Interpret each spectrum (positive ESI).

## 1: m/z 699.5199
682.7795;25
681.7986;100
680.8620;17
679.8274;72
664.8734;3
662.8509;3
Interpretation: Reads as inorganic or metal-containing ion. Retention time: 296 s.

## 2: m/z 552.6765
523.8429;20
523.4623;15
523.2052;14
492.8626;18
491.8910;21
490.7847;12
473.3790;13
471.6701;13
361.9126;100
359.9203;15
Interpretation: Reads as inorganic or metal-containing ion. Retention time: 1095 s.

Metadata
Source: Fungi
Mass spectrometer: amaZon X
Preparation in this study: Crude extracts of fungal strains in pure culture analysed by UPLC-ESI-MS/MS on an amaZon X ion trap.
Run details: method: UPLC-ESI-MS/MS, amaZon X; setting: root endosphere isolate; material: crude extract of pure fungal culture
Title: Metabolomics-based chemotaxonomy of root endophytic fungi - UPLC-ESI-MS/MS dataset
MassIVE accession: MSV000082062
